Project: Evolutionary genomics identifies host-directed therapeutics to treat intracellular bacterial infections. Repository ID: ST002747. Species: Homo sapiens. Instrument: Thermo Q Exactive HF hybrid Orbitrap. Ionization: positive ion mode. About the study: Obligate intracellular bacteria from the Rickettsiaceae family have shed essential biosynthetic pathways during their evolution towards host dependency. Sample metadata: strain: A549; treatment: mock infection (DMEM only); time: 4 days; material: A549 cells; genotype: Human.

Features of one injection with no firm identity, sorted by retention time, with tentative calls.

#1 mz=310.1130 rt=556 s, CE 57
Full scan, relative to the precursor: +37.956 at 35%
68.0496 (136, C4H6N+), 69.0335 (82, C4H5O+), 84.0446 (239, C4H6NO+), 87.0317 (58), 97.0283 (140, C5H5O2+), 98.0605 (65, C5H8NO+), 103.8682 (60), 114.0550 (122, C5H8NO2+ loss of C6H12O7), 116.9470 (54), 121.0985 (54), 148.0604 (98, C5H10NO4+ loss of C6H10O5), 208.0594 (68), 219.1254 (73), 219.1453 (75), 274.0923 (319, C11H16NO7+ loss of 2 H2O), 292.1023 (999, C11H18NO8+ loss of H2O), 310.1133 (73, C11H20NO9+ precursor)
Result: C11H20NO9+; most likely C11H19NO9 as [M+H]+. No structure assigned. (p = 0.81).
Possible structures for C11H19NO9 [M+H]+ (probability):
N-acetylneuraminate, CC(=O)NC1C(O)CC(O)(C(=O)O)OC1C(O)C(O)CO: 0.26
O=CCNC1C(O)CC(O)(C(=O)O)OC1C(O)C(O)CO: 0.06
NC(CCC(=O)O)C(=O)OCC(O)C(O)C(O)C(O)C=O: 0.05
9-O-acetylneuraminic acid, CC(=O)OCC(O)C(O)C1OC(O)(C(=O)O)CC(O)C1N: 0.05
NC(CCC(=O)OC(C=O)C(O)C(O)C(O)CO)C(=O)O: 0.03
none of these: 0.55

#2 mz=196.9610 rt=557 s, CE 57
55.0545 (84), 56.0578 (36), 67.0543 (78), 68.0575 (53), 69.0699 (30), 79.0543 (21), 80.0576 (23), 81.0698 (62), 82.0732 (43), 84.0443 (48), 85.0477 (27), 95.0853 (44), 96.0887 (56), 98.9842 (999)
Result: The ion at 98.9842 would be the monomer if this is a proton-bound dimer. Mass differences fit H3PO4 to 98.9842. The spectrum may be mixed.

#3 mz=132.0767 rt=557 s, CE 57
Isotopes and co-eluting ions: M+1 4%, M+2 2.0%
86.0963 (48), 87.0553 (40, C3H7N2O+ loss of CH3NO), 90.0550 (999, C3H8NO2+ loss of CH2N2), 114.0661 (26), 132.0768 (562, C4H10N3O2+ precursor)
Result: [M+H]+ of C4H9N3O2, probably Creatine, CN(CC(=O)O)C(=N)N. Class: Carboxylic acids and derivatives. (p = 0.85).
Possible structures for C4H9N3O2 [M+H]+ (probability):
Creatine, CN(CC(=O)O)C(=N)N: 0.85
none of these: 0.15

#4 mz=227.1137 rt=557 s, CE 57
56.0498 (103, C3H6N+ loss of C6H9N3O3), 70.0651 (211, C4H8N+ loss of C5H7N3O3), 83.0604 (205, C4H7N2+ loss of C5H8N2O3), 96.0679 (69), 124.0870 (999, C6H10N3+ loss of C3H5NO3), 220.8451 (65), 227.1139 (436, C9H15N4O3+ precursor)
Result: C9H15N4O3+; most likely C9H14N4O3 as [M+H]+. No structure assigned. Class: Carboxylic acids and derivatives. (p = 0.85).
Possible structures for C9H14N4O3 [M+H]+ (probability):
CNC(Cc1cnc[nH]1)C(=O)NCC(=O)O: 0.13
Cn1cncc1CC(N)C(=O)NCC(=O)O (in silico): 0.05
Cn1cnc(CC(N)C(=O)NCC(=O)O)c1 (in silico): 0.03
none of these: 0.79

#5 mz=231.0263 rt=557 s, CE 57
51.0232 (55, C4H3+ loss of C4H8N2O2S2), 53.0388 (248, C4H5+ loss of C4H6N2O2S2), 57.0701 (66, C4H9+ loss of C4H2N2O2S2), 70.0650 (28), 74.0894 (23), 77.0389 (106, C6H5+ loss of C2H6N2O2S2), 79.0156 (26), 81.0333 (24), 95.0492 (559, C6H7O+ loss of C2H4N2OS2), 97.0281 (140, C5H5O2+ loss of C3H6N2S2), 98.9840 (30), 105.0447 (268, C6H5N2+ loss of C2H6O2S2), 141.0004 (620, C6H5O2S+ loss of C2H6N2S), 158.0270 (724, C6H8NO2S+ loss of C2H3NS), 214.0895 (999)
Result: Tentative composition C8H11N2O2S2+. (p = 0.83) The spectrum may be mixed.

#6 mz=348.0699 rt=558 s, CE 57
104.9120 (59), 136.0618 (999, C5H6N5+), 137.0456 (46, C5H5N4O+), 152.0564 (99, C5H6N5O+ loss of C5H9O6P), 348.0683 (175, C10H15N5O7P+ precursor)
Result: Tentative composition C10H15N5O7P+. (p = 0.54).
Possible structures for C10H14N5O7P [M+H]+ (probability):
2'-Adenylic acid, Nc1ncnc2c1ncn2C1OC(CO)C(O)C1OP(=O)(O)O: 0.26
none of these: 0.74

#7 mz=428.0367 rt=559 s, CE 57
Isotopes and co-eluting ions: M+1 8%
97.0287 (54, C5H5O2+), 119.0354 (69, C5H3N4+), 136.0617 (999, C5H6N5+), 137.0459 (64, C5H5N4O+), 348.0698 (102, C10H15N5O7P+ loss of HPO3), 428.0373 (108, C10H16N5O10P2+ precursor)
Result: Tentatively Adenosine 5'-diphosphate, Nc1ncnc2c1ncn2C1OC(COP(=O)(O)OP(=O)(O)O)C(O)C1O (C10H15N5O10P2, [M+H]+). Class: Purine nucleotides. (p = 0.69).
Possible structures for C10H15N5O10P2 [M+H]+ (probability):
Adenosine 5'-diphosphate, Nc1ncnc2c1ncn2C1OC(COP(=O)(O)OP(=O)(O)O)C(O)C1O: 0.69
Adenosine 3',5'-diphosphate, Nc1ncnc2c1ncn2C1OC(COP(=O)(O)O)C(OP(=O)(O)O)C1O: 0.05
none of these: 0.26

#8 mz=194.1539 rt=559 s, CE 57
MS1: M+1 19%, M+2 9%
55.0181 (6, C3H3O+ loss of C9H17N), 55.0544 (12, C4H7+ loss of C8H13NO), 56.0497 (8, C3H6N+ loss of C9H14O), 58.9948 (7), 67.0542 (35, C5H7+ loss of C7H13NO), 67.0582 (8), 70.0652 (34, C4H8N+ loss of C8H12O), 79.0540 (20, C6H7+ loss of C6H13NO), 81.0697 (26, C6H9+ loss of C6H11NO), 84.0443 (20, C4H6NO+ loss of C8H14), 84.0807 (14, C5H10N+ loss of C7H10O), 91.0542 (11, C7H7+ loss of C5H13NO), 93.0696 (18, C7H9+ loss of C5H11NO), 96.0807 (9, C6H10N+ loss of C6H10O), 98.0600 (26, C5H8NO+ loss of C7H12), 105.0701 (6, C8H9+ loss of C4H11NO), 122.8954 (7), 159.1177 (5, C12H15+ loss of H2O + NH3), 170.9137 (8), 188.9245 (18), 194.1539 (999, C12H20NO+ precursor)
Result: C12H20NO+; most likely C12H19NO as [M+H]+. No structure assigned. (p = 0.83).
Possible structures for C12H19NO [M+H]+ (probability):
1-azatricyclo[7.3.1.05,13]tridecan-2-one, O=C1CCC2CCCC3CCCN1C32: 0.15
4-methyl-9-azatricyclo[7.3.0.03,5]dodecan-8-one, CC1C2CCC(=O)N3CCCC3CC12: 0.06
C=CCC1CCCC(=O)N2CCCC12: 0.05
none of these: 0.74

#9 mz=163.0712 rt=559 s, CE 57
50.0540 (48), 55.0544 (150, C4H7+ loss of CH4N2O4), 55.9804 (44), 57.0702 (353, C4H9+ loss of CH2N2O4), 60.0445 (591, C2H6NO+ loss of C3H5NO3), 88.0392 (107, C3H6NO2+ loss of C2H5NO2), 89.0598 (225, C4H9O2+ loss of CH2N2O2), 101.0959 (64), 105.0330 (60), 106.0499 (999, C3H8NO3+ loss of C2H3NO), 107.0702 (100, C4H11O3+ loss of CN2O), 114.9381 (46), 116.0343 (90, C4H6NO3+ loss of CH5NO), 145.0607 (170, C5H9N2O3+ loss of H2O)
Result: Likely Glycyl-serine, NCC(=O)NC(CO)C(=O)O or a close isomer (C5H10N2O4, [M+H]+). Class: Carboxylic acids and derivatives. (p = 0.75) The spectrum may be mixed.
Possible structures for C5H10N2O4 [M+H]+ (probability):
Glycyl-serine, NCC(=O)NC(CO)C(=O)O: 0.75
none of these: 0.25

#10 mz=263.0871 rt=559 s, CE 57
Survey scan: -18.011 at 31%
56.0495 (265, C3H6N+), 84.0444 (999, C4H6NO+ loss of C5H9NO6), 88.0391 (200, C3H6NO2+ loss of C6H9NO5), 102.0548 (180, C4H8NO2+ loss of C5H7NO5), 134.0450 (418, C4H8NO4+ loss of C5H7NO3), 164.9300 (231), 227.0664 (181, C9H11N2O5+ loss of 2 H2O), 245.0766 (780, C9H13N2O6+ loss of H2O)
Result: [M+H]+ of C9H14N2O7; a weak lead is NC(CCC(=O)O)C(=O)NC(CC(=O)O)C(=O)O or something close to it. Class: Carboxylic acids and derivatives. (p = 0.70).
Possible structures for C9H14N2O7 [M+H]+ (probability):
NC(CCC(=O)O)C(=O)NC(CC(=O)O)C(=O)O: 0.70
Glutamylaspartate, NC(CCC(=O)NC(CC(=O)O)C(=O)O)C(=O)O: 0.07
none of these: 0.23

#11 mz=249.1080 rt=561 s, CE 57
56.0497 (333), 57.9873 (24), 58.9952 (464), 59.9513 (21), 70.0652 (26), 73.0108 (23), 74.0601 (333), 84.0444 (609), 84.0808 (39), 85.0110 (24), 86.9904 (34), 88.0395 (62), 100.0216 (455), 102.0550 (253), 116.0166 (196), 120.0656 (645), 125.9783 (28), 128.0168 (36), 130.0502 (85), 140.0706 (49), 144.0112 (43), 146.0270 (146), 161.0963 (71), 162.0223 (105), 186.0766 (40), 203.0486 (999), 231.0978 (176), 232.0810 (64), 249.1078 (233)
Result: Composition C9H17N2O6+; not identified further. A better scan would help confirm this. The spectrum may be mixed.

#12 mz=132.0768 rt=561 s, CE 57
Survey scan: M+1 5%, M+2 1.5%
86.0964 (31), 87.0554 (56, C3H7N2O+ loss of CH3NO), 90.0550 (999, C3H8NO2+ loss of CH2N2), 114.0661 (34), 132.0768 (557, C4H10N3O2+ precursor)
Result: [M+H]+ of C4H9N3O2, probably Creatine, CN(CC(=O)O)C(=N)N. Class: Carboxylic acids and derivatives. (p = 0.85).
Possible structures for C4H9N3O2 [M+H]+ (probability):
Creatine, CN(CC(=O)O)C(=N)N: 0.85
none of these: 0.15

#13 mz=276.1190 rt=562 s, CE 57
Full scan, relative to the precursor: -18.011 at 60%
56.0498 (143, C3H6N+), 84.0445 (999, C4H6NO+ loss of C6H12N2O5), 117.9829 (64), 129.0660 (135, C5H9N2O2+ loss of C5H9NO4), 130.0504 (169, C5H8NO3+ loss of C5H10N2O3), 178.7968 (69), 184.9313 (89), 195.0777 (112), 220.9727 (72), 223.0728 (104), 240.2166 (68), 241.0823 (241, C10H13N2O5+ loss of H2O + NH3), 258.1071 (334)
Result: [M+H]+ of C10H17N3O6; a weak lead is gamma-Glutamylglutamine, NC(=O)CCC(NC(=O)CCC(N)C(=O)O)C(=O)O or something close to it. Class: Carboxylic acids and derivatives. (p = 0.56).
Possible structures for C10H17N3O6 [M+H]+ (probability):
Gln-Glu, NC(=O)CCC(N)C(=O)NC(CCC(=O)O)C(=O)O: 0.07
Glu-Gln, NC(=O)CCC(NC(=O)C(N)CCC(=O)O)C(=O)O: 0.07
gamma-Glutamylglutamine, NC(=O)CCC(NC(=O)CCC(N)C(=O)O)C(=O)O: 0.06
none of these: 0.80

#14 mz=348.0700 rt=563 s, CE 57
72.0288 (42), 97.0287 (66, C5H5O2+), 100.0088 (56), 136.0618 (999, C5H6N5+), 137.0451 (76), 152.0570 (60, C5H6N5O+ loss of C5H9O6P), 219.1260 (89), 306.2886 (50), 312.2063 (48), 348.0681 (132, C10H15N5O7P+ precursor)
Result: [M+H]+ of C10H14N5O7P; a weak lead is adenosine 5'-monophosphate, Nc1ncnc2c1ncn2C1OC(COP(=O)(O)O)C(O)C1O or something close to it. Class: Purine nucleotides. (p = 0.53).
Possible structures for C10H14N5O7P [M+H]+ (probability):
adenosine 5'-monophosphate, Nc1ncnc2c1ncn2C1OC(COP(=O)(O)O)C(O)C1O: 0.48
2'-Adenylic acid, Nc1ncnc2c1ncn2C1OC(CO)C(O)C1OP(=O)(O)O: 0.10
N=c1ncn(C2OC(COP(=O)(O)O)C(O)C2O)c2nc[nH]c12: 0.05
Alpha-adenosine monophosphate, Nc1ncnc2ncn(C3OC(COP(=O)(O)O)C(O)C3O)c12: 0.04
9-(5-O-phosphono-ribofuranosyl)-9H-purin-2-amine, Nc1ncc2ncn(C3OC(COP(=O)(O)O)C(O)C3O)c2n1: 0.04
none of these: 0.29

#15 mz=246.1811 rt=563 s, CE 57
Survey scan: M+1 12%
55.0544 (269, C4H7+ loss of C7H17N3O3), 56.0497 (84, C3H6N+ loss of C8H18N2O3), 57.0574 (39), 58.0653 (71, C3H8N+ loss of C8H16N2O3), 67.0543 (24), 72.0808 (796, C4H10N+ loss of C7H14N2O3), 84.0808 (999, C5H10N+ loss of C6H14N2O3), 100.0755 (80, C5H10NO+ loss of C6H14N2O2), 101.1074 (39), 117.1022 (51, C5H13N2O+ loss of C6H11NO2), 129.1024 (350, C6H13N2O+ loss of C5H11NO2), 130.0863 (366, C6H12NO2+ loss of C5H12N2O), 147.1128 (453, C6H15N2O2+ loss of C5H9NO), 228.1712 (101, C11H22N3O2+ loss of H2O), 229.1539 (31), 246.1811 (949, C11H24N3O3+ precursor)
Result: [M+H]+ of C11H23N3O3; a weak lead is Valyllysine, CC(C)C(N)C(=O)NC(CCCCN)C(=O)O or something close to it. Class: Carboxylic acids and derivatives. (p = 0.61).
Possible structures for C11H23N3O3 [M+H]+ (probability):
Valyllysine, CC(C)C(N)C(=O)NC(CCCCN)C(=O)O: 0.61
none of these: 0.39

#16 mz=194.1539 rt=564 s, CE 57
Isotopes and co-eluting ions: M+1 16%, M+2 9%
55.0544 (12, C4H7+ loss of C8H13NO), 56.0496 (16, C3H6N+ loss of C9H14O), 58.9952 (9), 60.0445 (24, C2H6NO+ loss of C10H14), 61.0478 (13), 67.0544 (39, C5H7+ loss of C7H13NO), 69.0699 (7, C5H9+ loss of C7H11NO), 70.0652 (34, C4H8N+ loss of C8H12O), 79.0542 (37, C6H7+ loss of C6H13NO), 81.0700 (30, C6H9+ loss of C6H11NO), 82.0652 (13, C5H8N+ loss of C7H12O), 83.9837 (6), 84.0444 (17, C4H6NO+ loss of C8H14), 84.0805 (23, C5H10N+ loss of C7H10O), 91.0540 (22, C7H7+ loss of C5H13NO), 93.0698 (21, C7H9+ loss of C5H11NO), 94.0649 (8, C6H8N+ loss of C6H12O), 95.0490 (10, C6H7O+ loss of C6H13N), 95.0854 (11, C7H11+ loss of C5H9NO), 96.0802 (7, C6H10N+ loss of C6H10O), 98.0598 (30, C5H8NO+ loss of C7H12), 105.0697 (8, C8H9+ loss of C4H11NO), 107.0487 (9, C7H7O+ loss of C5H13N), 110.0600 (10, C6H8NO+ loss of C6H12), 110.0963 (7, C7H12N+ loss of C5H8O), 135.0440 (14), 170.9140 (6), 188.9248 (21), 194.1539 (999, C12H20NO+ precursor)
Result: C12H20NO+; most likely C12H19NO as [M+H]+. No structure assigned. (p = 0.82).
Possible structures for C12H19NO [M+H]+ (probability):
1-azatricyclo[7.3.1.05,13]tridecan-2-one, O=C1CCC2CCCC3CCCN1C32: 0.15
4-methyl-9-azatricyclo[7.3.0.03,5]dodecan-8-one, CC1C2CCC(=O)N3CCCC3CC12: 0.06
C=CCC1CCCC(=O)N2CCCC12: 0.05
none of these: 0.74
